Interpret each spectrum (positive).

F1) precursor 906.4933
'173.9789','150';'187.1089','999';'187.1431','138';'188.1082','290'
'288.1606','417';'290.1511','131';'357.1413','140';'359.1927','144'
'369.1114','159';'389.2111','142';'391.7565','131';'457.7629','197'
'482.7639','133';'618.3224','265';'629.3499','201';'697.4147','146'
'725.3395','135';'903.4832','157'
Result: No confident formula. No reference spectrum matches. tR 312 s.

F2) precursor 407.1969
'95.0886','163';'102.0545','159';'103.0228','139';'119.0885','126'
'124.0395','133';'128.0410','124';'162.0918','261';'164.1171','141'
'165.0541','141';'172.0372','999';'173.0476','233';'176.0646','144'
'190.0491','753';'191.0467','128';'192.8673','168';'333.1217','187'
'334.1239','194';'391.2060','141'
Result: Low-mass fragments fit 102.0545 C4H8NO2+. No confident formula. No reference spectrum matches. tR 354 s.

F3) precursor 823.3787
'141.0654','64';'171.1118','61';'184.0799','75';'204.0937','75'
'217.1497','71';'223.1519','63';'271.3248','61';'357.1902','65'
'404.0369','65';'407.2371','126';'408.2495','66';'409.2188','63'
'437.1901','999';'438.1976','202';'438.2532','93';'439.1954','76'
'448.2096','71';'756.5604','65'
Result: Low-mass fragments fit 141.0654 C6H9N2O2+. No confident formula. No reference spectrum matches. tR 363 s.

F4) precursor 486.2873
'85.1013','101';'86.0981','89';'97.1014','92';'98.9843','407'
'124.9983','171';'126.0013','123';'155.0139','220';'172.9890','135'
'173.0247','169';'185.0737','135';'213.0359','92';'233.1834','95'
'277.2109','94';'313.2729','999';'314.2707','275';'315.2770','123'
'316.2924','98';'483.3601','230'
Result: Low-mass fragments fit 97.1014 C7H13+, 85.1013 C6H13+. No confident formula. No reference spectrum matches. tR 418 s.

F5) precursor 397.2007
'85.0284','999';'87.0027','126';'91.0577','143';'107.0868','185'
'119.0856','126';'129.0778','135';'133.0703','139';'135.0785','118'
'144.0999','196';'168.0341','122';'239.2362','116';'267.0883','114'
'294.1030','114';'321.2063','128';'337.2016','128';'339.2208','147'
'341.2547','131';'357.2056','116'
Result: Low-mass fragments fit 119.0856 C9H11+, 85.0284 C4H5O2+. No confident formula. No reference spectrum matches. tR 431 s.

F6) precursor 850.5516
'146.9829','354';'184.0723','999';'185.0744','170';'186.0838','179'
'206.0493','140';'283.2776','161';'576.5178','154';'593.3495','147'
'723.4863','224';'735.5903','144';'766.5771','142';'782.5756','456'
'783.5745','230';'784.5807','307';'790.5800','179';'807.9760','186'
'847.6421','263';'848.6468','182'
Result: Tentative composition C45H82NNaO10P+. This ion alone may not settle the call. tR 517 s.

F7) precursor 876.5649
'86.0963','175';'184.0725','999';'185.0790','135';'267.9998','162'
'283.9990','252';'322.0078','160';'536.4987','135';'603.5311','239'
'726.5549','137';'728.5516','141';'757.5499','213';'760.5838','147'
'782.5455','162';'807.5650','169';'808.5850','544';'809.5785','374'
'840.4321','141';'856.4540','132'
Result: Low-mass fragments fit 86.0963 C5H12N+. No confident formula. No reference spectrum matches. tR 555 s.

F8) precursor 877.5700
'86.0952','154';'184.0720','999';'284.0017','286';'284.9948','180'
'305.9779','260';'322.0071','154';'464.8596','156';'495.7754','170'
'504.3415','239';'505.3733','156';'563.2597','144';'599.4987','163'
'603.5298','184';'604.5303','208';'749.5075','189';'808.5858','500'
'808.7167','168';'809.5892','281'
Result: Tentative composition C48H82N2O10P+. Estimated probability 0.65. tR 570 s.
Peak assignments: 604.5303 C38H70NO4+

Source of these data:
Organism or sample type: Homo sapiens
Instrument: maXis
Preparation in this study: Sputum thawed, extracted with ethyl acetate/methanol or ethanol, diluted in methanol with ampicillin standard; UPLC Kinetex C18 column, 0.1% formic acid water/acetonitrile gradient, Bruker maXis impact qTOF.
Material: sputum
Method: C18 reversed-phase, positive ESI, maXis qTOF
Data set: Cross Sectional CF Sputum Samples
MassIVE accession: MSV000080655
